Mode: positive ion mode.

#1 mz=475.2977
123.0424 9
165.0948 8
173.9877 8
251.0470 51 C12H12O4P+
307.1109 100
308.1115 18
334.1585 8
363.1721 73 C20H28O4P+ (loss of C8H16)
364.1795 13 C20H29O4P+•
419.2404 9
Ion formula probably C28H44O4P+. This scan alone may not settle the call. Estimated probability 0.81. Elutes at 8.8 min.
Ranked candidates for C28H43O4P [M+H]+: bis(4-tert-butylphenyl) 2-ethylhexyl phosphate, CCCCC(CC)COP(=O)(Oc1ccc(C(C)(C)C)cc1)Oc1ccc(C(C)(C)C)cc1: 0.15 | CC(C)(C)CC(C)(C)c1ccc(OP(=O)(O)Oc2ccc(C(C)(C)CC(C)(C)C)cc2)cc1: 0.12 | bis(2,4-ditert-butylphenyl) hydrogen phosphate, CC(C)(C)c1ccc(OP(=O)(O)Oc2ccc(C(C)(C)C)cc2C(C)(C)C)c(C(C)(C)C)c1: 0.04 | bis(4-octylphenyl) hydrogen phosphate, CCCCCCCCc1ccc(OP(=O)(O)Oc2ccc(CCCCCCCC)cc2)cc1: 0.03 | 2-hexyldecyl diphenyl phosphate, CCCCCCCCC(CCCCCC)COP(=O)(Oc1ccccc1)Oc1ccccc1: 0.03 | something else: 0.63

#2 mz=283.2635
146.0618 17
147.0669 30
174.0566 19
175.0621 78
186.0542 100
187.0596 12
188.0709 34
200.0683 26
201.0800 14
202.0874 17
Ion formula probably C18H35O2+. This scan alone may not settle the call. Some main peaks are unassigned, so the spectrum may be mixed. Elutes at 8.2 min.

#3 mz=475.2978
175.0202 7
251.0463 63 C12H12O4P+
261.1179 7
307.1089 100 C16H20O4P+ (loss of C12H24)
308.1141 11
363.1727 70 C20H28O4P+ (loss of C8H16)
364.1743 25
366.7202 7
378.1291 8
473.3506 10
Ion formula probably C28H44O4P+. This scan alone may not settle the call. Estimated probability 0.81. Elutes at 8.8 min.
Ranked candidates for C28H43O4P [M+H]+: bis(4-tert-butylphenyl) 2-ethylhexyl phosphate, CCCCC(CC)COP(=O)(Oc1ccc(C(C)(C)C)cc1)Oc1ccc(C(C)(C)C)cc1: 0.15 | CC(C)(C)CC(C)(C)c1ccc(OP(=O)(O)Oc2ccc(C(C)(C)CC(C)(C)C)cc2)cc1: 0.12 | bis(2,4-ditert-butylphenyl) hydrogen phosphate, CC(C)(C)c1ccc(OP(=O)(O)Oc2ccc(C(C)(C)C)cc2C(C)(C)C)c(C(C)(C)C)c1: 0.04 | bis(4-octylphenyl) hydrogen phosphate, CCCCCCCCc1ccc(OP(=O)(O)Oc2ccc(CCCCCCCC)cc2)cc1: 0.03 | 2-hexyldecyl diphenyl phosphate, CCCCCCCCC(CCCCCC)COP(=O)(Oc1ccccc1)Oc1ccccc1: 0.03 | something else: 0.63

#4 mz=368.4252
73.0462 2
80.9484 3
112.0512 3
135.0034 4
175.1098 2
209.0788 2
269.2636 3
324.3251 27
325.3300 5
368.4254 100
Unknown. Elutes at 9.3 min.

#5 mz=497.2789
235.0548 3
251.0464 5
252.0525 4 C10H14NaO4P+•
307.1064 3 C14H21NaO4P+ (loss of C14H22)
363.1694 3 C18H29NaO4P+ (loss of C10H14)
364.1761 10 C18H30NaO4P+•
420.2356 4
441.2182 22 C24H35NaO4P+ (loss of C4H8)
442.2191 5
497.2794 100 precursor
[M+Na]+ of C28H43O4P; best candidate, uncertain: bis(2,4-ditert-butylphenyl) hydrogen phosphate, CC(C)(C)c1ccc(OP(=O)(O)Oc2ccc(C(C)(C)C)cc2C(C)(C)C)c(C(C)(C)C)c1. Likely class: Organic phosphoric acids and derivatives. This ion alone may not settle the call. Estimated probability 0.59. Elutes at 8.2 min.

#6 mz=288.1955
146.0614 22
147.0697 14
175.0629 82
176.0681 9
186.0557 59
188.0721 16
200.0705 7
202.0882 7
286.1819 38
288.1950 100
Ion formula probably C18H26NO2+. This spectrum alone may not be enough to confirm it. Elutes at 9.1 min.

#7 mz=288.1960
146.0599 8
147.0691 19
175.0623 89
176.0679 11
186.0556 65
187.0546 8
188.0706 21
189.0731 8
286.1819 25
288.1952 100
The ion is C18H26NO2+. This scan alone may not settle the call. Elutes at 8.6 min.

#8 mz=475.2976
135.0030 9
156.0271 6
251.0460 76 C12H12O4P+
252.0496 25
289.1045 6
296.3041 6
307.1088 51 C16H20O4P+ (loss of C12H24)
308.1117 13
363.1725 100 C20H28O4P+ (loss of C8H16)
364.1714 10
Ion C28H44O4P+, likely [M+H]+ of C28H43O4P; structure open. Likely class: Organic phosphoric acids and derivatives. Estimated probability 0.85. Elutes at 8.5 min.
Ranked candidates for C28H43O4P [M+H]+: bis(2,4-ditert-butylphenyl) hydrogen phosphate, CC(C)(C)c1ccc(OP(=O)(O)Oc2ccc(C(C)(C)C)cc2C(C)(C)C)c(C(C)(C)C)c1: 0.30 | bis(2,6-ditert-butylphenyl) hydrogen phosphate, CC(C)(C)c1cccc(C(C)(C)C)c1OP(=O)(O)Oc1c(C(C)(C)C)cccc1C(C)(C)C: 0.07 | CC(C)(C)CC(C)(C)c1ccc(OP(=O)(O)Oc2ccc(C(C)(C)CC(C)(C)C)cc2)cc1: 0.04 | bis(3,5-ditert-butylphenyl) hydrogen phosphate, CC(C)(C)c1cc(OP(=O)(O)Oc2cc(C(C)(C)C)cc(C(C)(C)C)c2)cc(C(C)(C)C)c1: 0.03 | something else: 0.56

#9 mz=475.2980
123.0370 6
251.0479 85 C12H12O4P+
252.0520 15
307.1087 100 C16H20O4P+ (loss of C12H24)
308.1143 9
345.1627 8 C20H26O3P+ (loss of C8H18O)
363.1721 65 C20H28O4P+ (loss of C8H16)
364.1761 13
402.2267 7
420.2358 8
Ion C28H44O4P+, likely [M+H]+ of C28H43O4P; structure open. This scan alone may not settle the call. Estimated probability 0.83. Elutes at 8.5 min.
Ranked candidates for C28H43O4P [M+H]+: bis(2,4-ditert-butylphenyl) hydrogen phosphate, CC(C)(C)c1ccc(OP(=O)(O)Oc2ccc(C(C)(C)C)cc2C(C)(C)C)c(C(C)(C)C)c1: 0.30 | bis(2,6-ditert-butylphenyl) hydrogen phosphate, CC(C)(C)c1cccc(C(C)(C)C)c1OP(=O)(O)Oc1c(C(C)(C)C)cccc1C(C)(C)C: 0.06 | CC(C)(C)CC(C)(C)c1ccc(OP(=O)(O)Oc2ccc(C(C)(C)CC(C)(C)C)cc2)cc1: 0.03 | bis(3,5-ditert-butylphenyl) hydrogen phosphate, CC(C)(C)c1cc(OP(=O)(O)Oc2cc(C(C)(C)C)cc(C(C)(C)C)c2)cc(C(C)(C)C)c1: 0.03 | something else: 0.58

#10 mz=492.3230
251.0468 27 C12H12O4P+
252.0507 4
307.1090 54 C16H20O4P+ (loss of C12H27N)
308.1120 14
363.1719 100 C20H28O4P+ (loss of C8H19N)
364.1752 22
419.2354 27 C24H36O4P+ (loss of C4H11N)
420.2374 9
441.2198 15
475.2957 5 C28H44O4P+ (loss of NH3)
[M+NH4]+ of C28H43O4P; best candidate, uncertain: bis(2,4-ditert-butylphenyl) hydrogen phosphate, CC(C)(C)c1ccc(OP(=O)(O)Oc2ccc(C(C)(C)C)cc2C(C)(C)C)c(C(C)(C)C)c1. Likely class: Organic phosphoric acids and derivatives. Estimated probability 0.62. Elutes at 8.2 min.
Ranked candidates for C28H43O4P [M+NH4]+: bis(2,4-ditert-butylphenyl) hydrogen phosphate, CC(C)(C)c1ccc(OP(=O)(O)Oc2ccc(C(C)(C)C)cc2C(C)(C)C)c(C(C)(C)C)c1: 0.62 | bis(2,6-ditert-butylphenyl) hydrogen phosphate, CC(C)(C)c1cccc(C(C)(C)C)c1OP(=O)(O)Oc1c(C(C)(C)C)cccc1C(C)(C)C: 0.04 | bis(3,5-ditert-butylphenyl) hydrogen phosphate, CC(C)(C)c1cc(OP(=O)(O)Oc2cc(C(C)(C)C)cc(C(C)(C)C)c2)cc(C(C)(C)C)c1: 0.03 | something else: 0.31

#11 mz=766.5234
183.1374 23 C11H19O2+
282.2802 22 C18H36NO+
339.2556 29 C23H33NO+•
367.2849 30 C22H39O4+
381.3053 22
423.3479 36 C26H47O4+
466.4046 28 C32H52NO+
495.4060 100 C30H55O5+
496.4072 47
512.4000 36 C37H52O+•
Ion formula probably C46H72NO8+. Estimated probability 0.57. Elutes at 8.3 min.

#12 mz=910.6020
144.0674 5
162.0767 58 C6H12NO4+
163.0793 6
265.2526 5 C18H33O+
313.2739 12 C19H37O3+
339.2895 8 C21H39O3+
577.5175 100 C37H69O4+
578.5250 50
579.5267 8
910.5894 6
Ion formula probably C46H89NO14P+. Estimated probability 0.58. Elutes at 8.7 min.

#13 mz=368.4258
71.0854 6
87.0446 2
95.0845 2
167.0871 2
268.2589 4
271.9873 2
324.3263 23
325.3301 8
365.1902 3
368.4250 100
Small ions: 87.0446 C4H7O2+, 71.0854 C5H11+. Elutes at 9.2 min.

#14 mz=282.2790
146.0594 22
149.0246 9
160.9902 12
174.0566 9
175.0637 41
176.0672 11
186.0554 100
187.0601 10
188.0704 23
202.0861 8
Ion formula probably C18H36NO+. Some main peaks are unassigned, so the spectrum may be mixed. Elutes at 7.8 min.

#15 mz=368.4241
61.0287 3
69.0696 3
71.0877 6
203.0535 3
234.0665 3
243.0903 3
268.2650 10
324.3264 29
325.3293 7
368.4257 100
Ion formula probably C25H54N+. Elutes at 8.9 min.

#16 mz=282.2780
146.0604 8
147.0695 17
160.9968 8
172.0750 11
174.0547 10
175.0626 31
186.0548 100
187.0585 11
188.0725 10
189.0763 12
Ion formula probably C18H36NO+. This scan alone may not settle the call. Some main peaks are unassigned, so the spectrum may be mixed. Elutes at 7.8 min.

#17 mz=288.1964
146.0598 7 C9H8NO+ (loss of C9H18O)
147.0691 13
174.0531 7
175.0625 100 C10H9NO2+•
176.0682 10
186.0546 52
187.0586 14
188.0710 34 C11H10NO2+ (loss of C7H16)
286.1801 32
288.1961 72 precursor
Ion formula probably C18H26NO2+. This scan alone may not settle the call. Estimated probability 0.79. Elutes at 7.9 min.

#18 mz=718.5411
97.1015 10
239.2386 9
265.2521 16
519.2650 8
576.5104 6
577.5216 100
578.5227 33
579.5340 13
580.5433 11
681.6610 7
Precursor loses C2H8NO4P to 577.5216. Small ions: 97.1015 C7H13+. Elutes at 8.6 min.

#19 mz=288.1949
146.0602 18 C9H8NO+ (loss of C9H18O)
147.0670 14 C9H9NO+•
175.0631 85 C10H9NO2+•
176.0663 8
186.0549 57
188.0715 29 C11H10NO2+ (loss of C7H16)
200.0693 14
202.0913 9
286.1794 25
288.1954 100 precursor
The ion is C18H26NO2+. Likely class: Quinolines and derivatives. This scan alone may not settle the call. Estimated probability 0.96. Elutes at 8.0 min.

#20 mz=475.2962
135.0005 8
251.0478 83 C12H12O4P+
283.0258 9
307.1104 91 C16H20O4P+ (loss of C12H24)
308.1133 28
363.0519 8
363.1734 100 C20H28O4P+ (loss of C8H16)
364.1728 14
419.2314 8
420.2473 10
Ion C28H44O4P+, likely [M+H]+ of C28H43O4P; structure open. This scan alone may not settle the call. Estimated probability 0.73. Elutes at 8.5 min.
Ranked candidates for C28H43O4P [M+H]+: CC(C)(C)CC(C)(C)c1ccc(OP(=O)(O)Oc2ccc(C(C)(C)CC(C)(C)C)cc2)cc1: 0.22 | bis(2,4-ditert-butylphenyl) hydrogen phosphate, CC(C)(C)c1ccc(OP(=O)(O)Oc2ccc(C(C)(C)C)cc2C(C)(C)C)c(C(C)(C)C)c1: 0.05 | bis(4-tert-butylphenyl) 2-ethylhexyl phosphate, CCCCC(CC)COP(=O)(Oc1ccc(C(C)(C)C)cc1)Oc1ccc(C(C)(C)C)cc1: 0.03 | something else: 0.70

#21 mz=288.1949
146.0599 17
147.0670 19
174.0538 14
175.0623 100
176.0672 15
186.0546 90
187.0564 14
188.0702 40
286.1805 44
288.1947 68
The ion is C18H26NO2+. Elutes at 8.9 min.

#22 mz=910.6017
109.1016 4 C8H13+
144.0651 4
162.0760 77 C6H12NO4+
163.0793 7
313.2750 6 C19H37O3+
339.2914 8
577.5186 100 C37H69O4+
578.5237 42
579.5254 10
910.5964 6 precursor
Ion formula probably C46H89NO14P+. Estimated probability 0.58. Elutes at 8.7 min.

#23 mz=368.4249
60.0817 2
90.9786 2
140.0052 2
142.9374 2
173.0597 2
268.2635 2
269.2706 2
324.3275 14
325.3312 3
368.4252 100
No confident match or formula. Elutes at 8.3 min.

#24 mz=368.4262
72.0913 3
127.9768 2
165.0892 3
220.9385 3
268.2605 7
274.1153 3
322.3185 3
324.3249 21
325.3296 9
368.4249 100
Unassigned. Elutes at 8.6 min.

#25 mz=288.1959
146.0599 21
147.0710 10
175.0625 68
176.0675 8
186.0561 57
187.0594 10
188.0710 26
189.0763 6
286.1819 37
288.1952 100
The ion is C18H26NO2+. This scan alone may not settle the call. Elutes at 8.3 min.

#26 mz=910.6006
109.1018 8 C8H13+
162.0761 60 C6H12NO4+
265.2521 7 C18H33O+
313.2746 14 C19H37O3+
334.0927 5 C16H16NO7+
339.2906 6 C21H39O3+
577.5203 100 C37H69O4+
578.5226 42
579.5336 13 C37H71O4+
910.6003 6 precursor
Ion formula probably C46H89NO14P+. Estimated probability 0.58. Elutes at 8.9 min.

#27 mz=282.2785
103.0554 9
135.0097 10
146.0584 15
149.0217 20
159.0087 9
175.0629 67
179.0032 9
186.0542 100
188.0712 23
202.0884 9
Ion formula probably C18H36NO+. Some main peaks are unassigned, so the spectrum may be mixed. Elutes at 7.8 min.

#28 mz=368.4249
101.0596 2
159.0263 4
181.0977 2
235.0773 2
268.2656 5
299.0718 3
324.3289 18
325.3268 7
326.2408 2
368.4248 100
Small ions: 101.0596 C5H9O2+. Elutes at 8.0 min.

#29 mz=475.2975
175.0178 3
251.0471 100 C12H12O4P+
252.0505 17
307.1089 90 C16H20O4P+ (loss of C12H24)
308.1131 16
363.1724 76 C20H28O4P+ (loss of C8H16)
364.1752 19
365.1801 3
419.2377 7
420.2390 4
Ion C28H44O4P+, likely [M+H]+ of C28H43O4P; structure open. Likely class: Organic phosphoric acids and derivatives. Estimated probability 0.90. Elutes at 8.2 min.
Ranked candidates for C28H43O4P [M+H]+: bis(2,4-ditert-butylphenyl) hydrogen phosphate, CC(C)(C)c1ccc(OP(=O)(O)Oc2ccc(C(C)(C)C)cc2C(C)(C)C)c(C(C)(C)C)c1: 0.30 | bis(2,6-ditert-butylphenyl) hydrogen phosphate, CC(C)(C)c1cccc(C(C)(C)C)c1OP(=O)(O)Oc1c(C(C)(C)C)cccc1C(C)(C)C: 0.07 | CC(C)(C)CC(C)(C)c1ccc(OP(=O)(O)Oc2ccc(C(C)(C)CC(C)(C)C)cc2)cc1: 0.04 | bis(3,5-ditert-butylphenyl) hydrogen phosphate, CC(C)(C)c1cc(OP(=O)(O)Oc2cc(C(C)(C)C)cc(C(C)(C)C)c2)cc(C(C)(C)C)c1: 0.03 | something else: 0.56

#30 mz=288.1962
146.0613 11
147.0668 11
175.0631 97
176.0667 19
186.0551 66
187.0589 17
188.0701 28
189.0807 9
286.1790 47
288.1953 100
The ion is C18H26NO2+. Elutes at 9.0 min.

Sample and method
Organism: Pseudomonas aeruginosa
Mass spectrometer: maXis
Sample: strain: PA14; method: Bruker maXis LC-MS/MS
Dataset: MIMB Feature Based Molecular Networking for Metabolite Annotation Sample Data
